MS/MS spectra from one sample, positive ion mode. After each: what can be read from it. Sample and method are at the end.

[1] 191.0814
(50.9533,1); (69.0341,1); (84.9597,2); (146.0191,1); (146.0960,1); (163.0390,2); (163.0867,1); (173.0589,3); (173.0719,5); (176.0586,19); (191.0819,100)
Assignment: Ion C10H11N2O2+, likely [M+H]+ of C10H10N2O2; structure open. Elutes at 0.7 min.
Peak assignments: 191.0819 C10H11N2O2+ (precursor); 176.0586 C9H8N2O2+•; 173.0719 C10H9N2O+ (loss of H2O); 163.0867 C9H11N2O+ (loss of CO); 69.0341 C4H5O+
Candidates for C10H10N2O2 [M+H]+, with the chance of each: 7-methoxy-2-methylquinazolin-6-ol, COc1cc2nc(C)ncc2cc1O, p=12%; 3-ethyl-4-hydroxy-1H-1,7-naphthyridin-2-one, CCc1c(O)c2ccncc2[nH]c1=O, p=4%; 1,5-dimethyl-1,5-naphthyridine-4,8-dione, Cn1ccc(=O)c2c1c(=O)ccn2C, p=4%; 2,3-dimethoxyquinoxaline, COc1nc2ccccc2nc1OC, p=4%; something else, p=76%

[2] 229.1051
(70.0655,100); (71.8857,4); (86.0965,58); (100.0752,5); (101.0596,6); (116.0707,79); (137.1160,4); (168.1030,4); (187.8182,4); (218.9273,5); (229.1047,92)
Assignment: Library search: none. Formula: undetermined. Small ions: 101.0596 C5H9O2+, 86.0965 C5H12N+, 70.0655 C4H8N+. Possible markers: 86.0965 (leucine or isoleucine immonium), 70.0655 (proline immonium). Elutes at 0.7 min.

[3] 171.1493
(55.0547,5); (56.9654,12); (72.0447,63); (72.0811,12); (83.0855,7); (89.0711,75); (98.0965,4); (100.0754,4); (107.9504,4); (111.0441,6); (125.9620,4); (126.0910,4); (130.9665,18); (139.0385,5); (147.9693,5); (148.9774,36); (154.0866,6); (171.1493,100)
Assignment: [M+H]+ of C9H18N2O; best candidate, uncertain: 3-Cyclohexyl-1,1-dimethylurea, CN(C)C(=O)NC1CCCCC1. Elutes at 0.7 min.
Peak assignments: 171.1493 C9H19N2O+ (precursor); 126.0910 C7H12NO+ (loss of C2H7N); 100.0754 C5H10NO+ (loss of C4H9N); 98.0965 C6H12N+ (loss of C3H7NO); 89.0711 C3H9N2O+ (loss of C6H10); 83.0855 C6H11+ (loss of C3H8N2O); 72.0811 C4H10N+ (loss of C5H9NO); 72.0447 C3H6NO+ (loss of C6H13N); 55.0547 C4H7+
Candidates for C9H18N2O [M+H]+, with the chance of each: 3-Cyclohexyl-1,1-dimethylurea, CN(C)C(=O)NC1CCCCC1, p=57%; something else, p=43%

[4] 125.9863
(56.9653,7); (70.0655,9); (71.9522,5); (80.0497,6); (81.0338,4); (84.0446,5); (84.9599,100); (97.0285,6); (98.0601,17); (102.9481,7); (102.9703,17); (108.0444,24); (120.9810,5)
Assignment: Reads as calcium adduct ion (CaC3H4NO2+). Elutes at 0.7 min.

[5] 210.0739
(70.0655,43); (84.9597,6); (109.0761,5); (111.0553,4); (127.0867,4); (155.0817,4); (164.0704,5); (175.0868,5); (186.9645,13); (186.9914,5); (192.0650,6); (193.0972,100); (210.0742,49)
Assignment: Composition C8H13NNaO4+; not identified further. Another ion of the same compound would help confirm this. Elutes at 0.8 min.

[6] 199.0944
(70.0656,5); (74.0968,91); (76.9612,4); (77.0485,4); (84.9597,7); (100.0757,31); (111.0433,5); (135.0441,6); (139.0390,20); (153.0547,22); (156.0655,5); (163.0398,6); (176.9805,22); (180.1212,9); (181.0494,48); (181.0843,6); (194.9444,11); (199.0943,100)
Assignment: Tentative composition C8H16NaO4+. Another ion of the same compound would help confirm this. Some main peaks are unassigned, so the spectrum may be mixed. Elutes at 0.8 min.

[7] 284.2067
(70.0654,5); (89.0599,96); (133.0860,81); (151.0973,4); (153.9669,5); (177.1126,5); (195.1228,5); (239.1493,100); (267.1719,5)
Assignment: [M+NH4]+ of C12H26O6; best candidate, uncertain: 3,6,9,12,15-Pentaoxaheptadecan-1-ol, CCOCCOCCOCCOCCOCCO. Class: Organooxygen compounds. Elutes at 0.8 min.
Peak assignments: 239.1493 C10H23O6+ (loss of C2H7N); 195.1228 C8H19O5+ (loss of C4H11NO); 151.0973 C6H15O4+; 133.0860 C6H13O3+; 89.0599 C4H9O2+
Candidates for C12H26O6 [M+NH4]+, with the chance of each: 3,6,9,12,15-Pentaoxaheptadecan-1-ol, CCOCCOCCOCCOCCOCCO, p=54%; something else, p=46%

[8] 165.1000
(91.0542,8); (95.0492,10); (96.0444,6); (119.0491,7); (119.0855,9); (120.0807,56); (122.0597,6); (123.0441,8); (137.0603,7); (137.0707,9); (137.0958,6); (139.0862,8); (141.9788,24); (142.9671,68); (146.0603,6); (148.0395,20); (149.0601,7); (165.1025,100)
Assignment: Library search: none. Formula: undetermined. Small ions: 137.0707 C7H9N2O+. Elutes at 0.8 min.

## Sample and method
Source: Homo sapiens
Acquired on: Q Exactive
Extract: 80% methanol
Time: 12:00 h
Material: saliva
Study: SEED - Saliva Dataset
Keywords: saliva, human, SEED
